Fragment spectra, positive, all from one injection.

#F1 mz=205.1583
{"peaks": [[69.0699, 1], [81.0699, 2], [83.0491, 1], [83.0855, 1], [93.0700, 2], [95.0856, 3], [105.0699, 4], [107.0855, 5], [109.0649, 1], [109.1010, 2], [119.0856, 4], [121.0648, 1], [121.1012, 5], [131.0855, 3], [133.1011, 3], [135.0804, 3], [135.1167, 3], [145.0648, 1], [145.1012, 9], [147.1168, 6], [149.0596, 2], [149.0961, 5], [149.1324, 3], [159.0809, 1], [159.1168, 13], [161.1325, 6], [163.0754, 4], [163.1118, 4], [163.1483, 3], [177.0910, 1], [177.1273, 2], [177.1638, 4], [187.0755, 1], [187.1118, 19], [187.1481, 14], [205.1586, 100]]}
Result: Composition C14H21O+; not identified further. Confidence 1.00. Retention 1069 s.
Annotated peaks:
69.0699 = C5H9+ loss of C9H12O
81.0699 = C6H9+ loss of C8H12O
83.0491 = C5H7O+ loss of C9H14
83.0855 = C6H11+ loss of C8H10O
93.0700 = C7H9+ loss of C7H12O
95.0856 = C7H11+ loss of C7H10O
105.0699 = C8H9+ loss of C6H12O
107.0855 = C8H11+ loss of C6H10O
109.0649 = C7H9O+ loss of C7H12
109.1010 = C8H13+ loss of C6H8O
119.0856 = C9H11+ loss of C5H10O
121.0648 = C8H9O+ loss of C6H12
121.1012 = C9H13+ loss of C5H8O
131.0855 = C10H11+ loss of C4H10O
133.1011 = C10H13+ loss of C4H8O
135.0804 = C9H11O+ loss of C5H10
135.1167 = C10H15+ loss of C4H6O
145.1012 = C11H13+ loss of C3H8O
147.1168 = C11H15+ loss of C3H6O
149.0961 = C10H13O+ loss of C4H8
149.1324 = C11H17+ loss of C3H4O
159.1168 = C12H15+ loss of C2H6O
161.1325 = C12H17+ loss of C2H4O
163.1118 = C11H15O+ loss of C3H6
163.1483 = C12H19+ loss of C2H2O
177.1273 = C12H17O+ loss of C2H4
177.1638 = C13H21+ loss of CO
187.1481 = C14H19+ loss of H2O
205.1586 = C14H21O+ (precursor)

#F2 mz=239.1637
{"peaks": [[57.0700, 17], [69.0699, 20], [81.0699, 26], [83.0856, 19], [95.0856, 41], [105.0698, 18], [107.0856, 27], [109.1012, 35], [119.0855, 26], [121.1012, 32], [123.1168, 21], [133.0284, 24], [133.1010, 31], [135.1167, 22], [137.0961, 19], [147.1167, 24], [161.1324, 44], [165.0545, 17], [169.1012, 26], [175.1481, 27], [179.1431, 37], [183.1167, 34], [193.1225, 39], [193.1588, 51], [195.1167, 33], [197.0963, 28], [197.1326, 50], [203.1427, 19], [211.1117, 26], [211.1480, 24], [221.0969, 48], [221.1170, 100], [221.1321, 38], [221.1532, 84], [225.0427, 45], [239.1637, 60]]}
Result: Composition C14H23O3+; not identified further. Confidence 0.96. Retention 1070 s.
Annotated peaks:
57.0700 = C4H9+ loss of C10H14O3
69.0699 = C5H9+ loss of C9H14O3
81.0699 = C6H9+ loss of C8H14O3
83.0856 = C6H11+ loss of C8H12O3
95.0856 = C7H11+ loss of C7H12O3
105.0698 = C8H9+ loss of C6H14O3
107.0856 = C8H11+ loss of C6H12O3
109.1012 = C8H13+ loss of C6H10O3
119.0855 = C9H11+ loss of C5H12O3
121.1012 = C9H13+ loss of C5H10O3
123.1168 = C9H15+ loss of C5H8O3
133.1010 = C10H13+ loss of C4H10O3
135.1167 = C10H15+ loss of C4H8O3
137.0961 = C9H13O+ loss of C5H10O2
147.1167 = C11H15+ loss of C3H8O3
161.1324 = C12H17+ loss of C2H6O3
169.1012 = C13H13+ loss of CH10O3
175.1481 = C13H19+ loss of CH2O2 + H2O
179.1431 = C12H19O+ loss of C2H4O2
193.1225 = C12H17O2+ loss of C2H6O
193.1588 = C13H21O+ loss of CH2O2
203.1427 = C14H19O+ loss of 2 H2O
221.1532 = C14H21O2+ loss of H2O
239.1637 = C14H23O3+ (precursor)

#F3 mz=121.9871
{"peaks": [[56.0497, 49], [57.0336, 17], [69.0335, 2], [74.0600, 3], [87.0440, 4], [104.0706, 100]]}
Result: Reads as inorganic or metal-containing ion. This scan alone may not settle the call. Confidence 0.78. Retention 1070 s.

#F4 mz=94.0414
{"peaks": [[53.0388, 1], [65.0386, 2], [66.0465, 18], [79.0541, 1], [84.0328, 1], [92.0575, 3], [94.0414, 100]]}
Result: Mass differences fit CO to 66.0465. By mass alone: 65.0386 C5H5+, 53.0388 C4H5+. Formula: undetermined. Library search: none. Retention 1073 s.

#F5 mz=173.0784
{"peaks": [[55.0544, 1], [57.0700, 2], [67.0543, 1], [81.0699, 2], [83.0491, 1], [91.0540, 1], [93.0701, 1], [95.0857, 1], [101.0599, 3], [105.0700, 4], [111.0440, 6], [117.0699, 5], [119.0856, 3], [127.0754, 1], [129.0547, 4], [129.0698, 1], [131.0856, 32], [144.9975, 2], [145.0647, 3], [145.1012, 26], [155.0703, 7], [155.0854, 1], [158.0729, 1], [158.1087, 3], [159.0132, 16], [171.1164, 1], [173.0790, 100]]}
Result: Tentative composition C6H14NaO4+. This ion alone may not settle the call. Retention 1079 s.

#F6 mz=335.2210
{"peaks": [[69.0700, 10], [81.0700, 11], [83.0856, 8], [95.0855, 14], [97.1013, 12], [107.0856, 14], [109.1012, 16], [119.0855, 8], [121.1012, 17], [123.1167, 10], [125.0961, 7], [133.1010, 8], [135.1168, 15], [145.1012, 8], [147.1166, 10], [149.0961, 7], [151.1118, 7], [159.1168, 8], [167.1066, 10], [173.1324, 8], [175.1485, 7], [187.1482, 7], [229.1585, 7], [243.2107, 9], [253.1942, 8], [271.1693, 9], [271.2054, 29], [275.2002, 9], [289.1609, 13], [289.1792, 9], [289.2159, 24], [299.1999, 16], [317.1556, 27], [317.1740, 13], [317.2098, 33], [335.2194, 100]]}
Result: Mass differences fit H2O to 317.2098, 2 H2O to 299.1999, CH2O2 to 289.2159, CH2O2 + H2O to 271.2054. By mass alone: 173.1324 C13H17+, 159.1168 C12H15+, 151.1118 C10H15O+, 149.0961 C10H13O+, 147.1166 C11H15+, 145.1012 C11H13+, 135.1168 C10H15+, 133.1010 C10H13+, 125.0961 C8H13O+, 123.1167 C9H15+, 121.1012 C9H13+, 119.0855 C9H11+, 109.1012 C8H13+, 107.0856 C8H11+, 97.1013 C7H13+, 95.0855 C7H11+, 83.0856 C6H11+, 81.0700 C6H9+, 69.0700 C5H9+. Formula: undetermined. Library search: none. Retention 1079 s.

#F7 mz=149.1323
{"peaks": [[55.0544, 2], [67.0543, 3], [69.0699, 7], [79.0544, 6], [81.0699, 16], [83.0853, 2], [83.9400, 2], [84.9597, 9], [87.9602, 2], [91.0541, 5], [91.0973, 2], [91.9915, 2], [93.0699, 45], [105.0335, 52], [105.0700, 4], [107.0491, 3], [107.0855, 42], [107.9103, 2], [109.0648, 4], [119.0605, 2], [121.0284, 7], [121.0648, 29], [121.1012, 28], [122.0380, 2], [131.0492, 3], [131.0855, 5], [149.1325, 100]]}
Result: Composition C11H17+; not identified further. Confidence 1.00. Retention 1081 s.
Annotated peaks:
55.0544 = C4H7+ loss of C7H10
67.0543 = C5H7+ loss of C6H10
69.0699 = C5H9+ loss of C6H8
79.0544 = C6H7+ loss of C5H10
81.0699 = C6H9+ loss of C5H8
91.0541 = C7H7+ loss of C4H10
93.0699 = C7H9+ loss of C4H8
105.0700 = C8H9+ loss of C3H8
107.0855 = C8H11+ loss of C3H6
121.1012 = C9H13+ loss of C2H4
149.1325 = C11H17+ (precursor)

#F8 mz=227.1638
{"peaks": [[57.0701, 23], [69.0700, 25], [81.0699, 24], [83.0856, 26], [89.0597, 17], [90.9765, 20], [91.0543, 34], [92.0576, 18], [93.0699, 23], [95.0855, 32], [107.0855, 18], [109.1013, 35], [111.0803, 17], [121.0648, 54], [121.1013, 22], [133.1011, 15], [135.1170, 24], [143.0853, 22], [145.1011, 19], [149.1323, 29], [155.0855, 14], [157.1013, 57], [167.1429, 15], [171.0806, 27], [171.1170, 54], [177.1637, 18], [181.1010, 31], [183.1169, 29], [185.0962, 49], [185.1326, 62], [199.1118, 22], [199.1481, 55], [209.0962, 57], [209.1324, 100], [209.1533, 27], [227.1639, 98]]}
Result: Ion C13H23O3+, likely [M+H]+ of C13H22O3; structure open. Confidence 0.85. Retention 1081 s.
Annotated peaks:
57.0701 = C4H9+ loss of C9H14O3
69.0700 = C5H9+ loss of C8H14O3
81.0699 = C6H9+ loss of C7H14O3
83.0856 = C6H11+ loss of C7H12O3
91.0543 = C7H7+ loss of C6H16O3
93.0699 = C7H9+ loss of C6H14O3
95.0855 = C7H11+ loss of C6H12O3
107.0855 = C8H11+ loss of C5H12O3
109.1013 = C8H13+ loss of C5H10O3
111.0803 = C7H11O+ loss of C6H12O2
121.0648 = C8H9O+ loss of C5H14O2
121.1013 = C9H13+ loss of C4H10O3
133.1011 = C10H13+ loss of C3H10O3
135.1170 = C10H15+ loss of C3H8O3
143.0853 = C11H11+ loss of C2H12O3
145.1011 = C11H13+ loss of C2H10O3
149.1323 = C11H17+ loss of C2H6O3
157.1013 = C12H13+ loss of CH10O3
167.1429 = C11H19O+ loss of C2H4O2
209.1533 = C13H21O2+ loss of H2O
227.1639 = C13H23O3+ (precursor)

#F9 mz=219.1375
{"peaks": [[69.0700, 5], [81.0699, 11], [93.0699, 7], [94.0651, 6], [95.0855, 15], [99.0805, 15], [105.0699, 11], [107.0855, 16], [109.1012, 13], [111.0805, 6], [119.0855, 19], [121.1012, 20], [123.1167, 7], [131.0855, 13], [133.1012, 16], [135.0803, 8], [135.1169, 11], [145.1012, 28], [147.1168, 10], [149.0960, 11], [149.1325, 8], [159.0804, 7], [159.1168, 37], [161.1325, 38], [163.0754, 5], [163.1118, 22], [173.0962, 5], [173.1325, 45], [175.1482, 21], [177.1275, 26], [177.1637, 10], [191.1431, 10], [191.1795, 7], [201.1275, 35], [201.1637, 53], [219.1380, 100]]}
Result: Composition C14H19O2+; not identified further. Confidence 0.99. Retention 1081 s.
Annotated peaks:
69.0700 = C5H9+ loss of C9H10O2
81.0699 = C6H9+ loss of C8H10O2
93.0699 = C7H9+ loss of C7H10O2
95.0855 = C7H11+ loss of C7H8O2
99.0805 = C6H11O+ loss of C8H8O
105.0699 = C8H9+ loss of C6H10O2
107.0855 = C8H11+ loss of C6H8O2
109.1012 = C8H13+ loss of C6H6O2
111.0805 = C7H11O+ loss of C7H8O
119.0855 = C9H11+ loss of C5H8O2
121.1012 = C9H13+ loss of C5H6O2
123.1167 = C9H15+ loss of C5H4O2
131.0855 = C10H11+ loss of C4H8O2
133.1012 = C10H13+ loss of C4H6O2
135.0803 = C9H11O+ loss of C5H8O
135.1169 = C10H15+ loss of C4H4O2
145.1012 = C11H13+ loss of C3H6O2
147.1168 = C11H15+ loss of C3H4O2
149.0960 = C10H13O+ loss of C4H6O
149.1325 = C11H17+ loss of C3H2O2
159.0804 = C11H11O+ loss of C3H8O
159.1168 = C12H15+ loss of C2H4O2
161.1325 = C12H17+ loss of C2H2O2
163.0754 = C10H11O2+ loss of C4H8
163.1118 = C11H15O+ loss of C3H4O
173.0962 = C12H13O+ loss of C2H6O
173.1325 = C13H17+ loss of CH2O2
175.1482 = C13H19+ loss of CO2
177.1275 = C12H17O+ loss of C2H2O
191.1431 = C13H19O+ loss of CO
201.1275 = C14H17O+ loss of H2O
219.1380 = C14H19O2+ (precursor)

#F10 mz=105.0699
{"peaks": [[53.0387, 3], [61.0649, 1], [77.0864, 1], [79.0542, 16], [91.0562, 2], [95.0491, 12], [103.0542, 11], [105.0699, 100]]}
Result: Composition C8H9+; not identified further. Retention 1082 s.

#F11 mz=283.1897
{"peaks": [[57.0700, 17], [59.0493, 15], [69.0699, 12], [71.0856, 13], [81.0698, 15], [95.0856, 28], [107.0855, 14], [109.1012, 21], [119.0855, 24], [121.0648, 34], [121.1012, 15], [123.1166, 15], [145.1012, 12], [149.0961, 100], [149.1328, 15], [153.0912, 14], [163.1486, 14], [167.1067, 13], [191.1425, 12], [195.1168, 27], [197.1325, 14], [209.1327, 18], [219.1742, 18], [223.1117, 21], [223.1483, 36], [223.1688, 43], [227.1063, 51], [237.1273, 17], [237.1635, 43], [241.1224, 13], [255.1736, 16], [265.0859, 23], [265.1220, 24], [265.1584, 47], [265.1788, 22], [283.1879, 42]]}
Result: Tentative composition C16H27O4+. This scan alone may not settle the call. Confidence 0.68. Retention 1088 s.
Annotated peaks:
57.0700 = C4H9+
59.0493 = C3H7O+
69.0699 = C5H9+
71.0856 = C5H11+
81.0698 = C6H9+
95.0856 = C7H11+ loss of C9H16O4
107.0855 = C8H11+ loss of C8H16O4
109.1012 = C8H13+ loss of C8H14O4
119.0855 = C9H11+ loss of C7H16O4
121.0648 = C8H9O+ loss of C8H18O3
121.1012 = C9H13+ loss of C7H14O4
123.1166 = C9H15+ loss of C7H12O4
145.1012 = C11H13+ loss of C5H14O4
149.0961 = C10H13O+ loss of C6H14O3
149.1328 = C11H17+ loss of C5H10O4
153.0912 = C9H13O2+ loss of C7H14O2
163.1486 = C12H19+ loss of C4H8O4
167.1067 = C10H15O2+ loss of C6H12O2
191.1425 = C13H19O+ loss of C3H8O3
195.1168 = C15H15+ loss of CH12O4
197.1325 = C15H17+ loss of CH10O4
219.1742 = C15H23O+ loss of CH2O2 + H2O
223.1688 = C14H23O2+ loss of C2H4O2
265.1788 = C16H25O3+ loss of H2O
283.1879 = C16H27O4+ (precursor)

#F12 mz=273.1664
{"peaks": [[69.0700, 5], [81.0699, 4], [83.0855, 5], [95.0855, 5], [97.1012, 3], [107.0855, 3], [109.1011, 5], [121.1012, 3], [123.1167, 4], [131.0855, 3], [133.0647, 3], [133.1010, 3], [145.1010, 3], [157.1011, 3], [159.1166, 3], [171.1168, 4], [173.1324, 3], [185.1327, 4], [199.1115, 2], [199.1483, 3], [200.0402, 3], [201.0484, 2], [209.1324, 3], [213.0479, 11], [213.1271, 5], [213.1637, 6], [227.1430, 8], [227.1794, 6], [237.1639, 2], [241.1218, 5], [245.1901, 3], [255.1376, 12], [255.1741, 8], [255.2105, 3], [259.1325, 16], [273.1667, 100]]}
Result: Tentative composition C18H23O2+. What was isolated is the M+2 isotope of that ion. Confidence 0.79. Retention 1088 s.

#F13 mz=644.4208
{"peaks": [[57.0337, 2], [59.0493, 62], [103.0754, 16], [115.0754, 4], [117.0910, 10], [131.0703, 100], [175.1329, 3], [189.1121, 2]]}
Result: Ion C30H62NO13+, likely [M+NH4]+ of C30H58O13; structure open. Confidence 0.89. Retention 1088 s.
Annotated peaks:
59.0493 = C3H7O+
103.0754 = C5H11O2+
115.0754 = C6H11O2+
117.0910 = C6H13O2+
131.0703 = C6H11O3+

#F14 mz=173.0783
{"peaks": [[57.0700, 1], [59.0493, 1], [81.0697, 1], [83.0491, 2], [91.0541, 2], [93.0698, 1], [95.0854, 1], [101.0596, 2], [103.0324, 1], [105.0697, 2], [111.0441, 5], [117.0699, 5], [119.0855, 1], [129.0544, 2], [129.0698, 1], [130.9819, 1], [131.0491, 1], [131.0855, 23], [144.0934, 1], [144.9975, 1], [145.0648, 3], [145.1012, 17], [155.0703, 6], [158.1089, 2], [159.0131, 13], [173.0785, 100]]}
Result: Tentative composition C6H14NaO4+. This ion alone may not settle the call. Retention 1091 s.

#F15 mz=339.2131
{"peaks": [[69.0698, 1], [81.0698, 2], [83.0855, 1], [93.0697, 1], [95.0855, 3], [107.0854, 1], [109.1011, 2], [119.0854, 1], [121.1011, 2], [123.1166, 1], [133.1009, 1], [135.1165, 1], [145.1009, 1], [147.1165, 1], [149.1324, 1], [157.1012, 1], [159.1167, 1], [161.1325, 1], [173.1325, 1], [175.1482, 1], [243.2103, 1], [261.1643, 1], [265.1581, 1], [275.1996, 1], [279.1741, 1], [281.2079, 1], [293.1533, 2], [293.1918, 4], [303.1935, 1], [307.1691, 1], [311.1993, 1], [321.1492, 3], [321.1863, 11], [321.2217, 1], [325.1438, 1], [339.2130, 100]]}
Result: By mass alone: 173.1325 C13H17+, 161.1325 C12H17+, 159.1167 C12H15+, 157.1012 C12H13+, 149.1324 C11H17+, 147.1165 C11H15+, 145.1009 C11H13+, 135.1165 C10H15+, 133.1009 C10H13+, 123.1166 C9H15+, 121.1011 C9H13+, 119.0854 C9H11+, 109.1011 C8H13+, 107.0854 C8H11+, 95.0855 C7H11+, 93.0697 C7H9+, 83.0855 C6H11+, 81.0698 C6H9+, 69.0698 C5H9+. Formula: undetermined. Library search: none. Retention 1093 s.

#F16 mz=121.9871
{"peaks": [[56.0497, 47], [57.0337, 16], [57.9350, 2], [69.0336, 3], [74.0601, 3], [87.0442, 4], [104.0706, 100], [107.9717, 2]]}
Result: Reads as inorganic or metal-containing ion. This scan alone may not settle the call. Confidence 0.78. Retention 1095 s.

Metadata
MS platform: Q Exactive HF
Run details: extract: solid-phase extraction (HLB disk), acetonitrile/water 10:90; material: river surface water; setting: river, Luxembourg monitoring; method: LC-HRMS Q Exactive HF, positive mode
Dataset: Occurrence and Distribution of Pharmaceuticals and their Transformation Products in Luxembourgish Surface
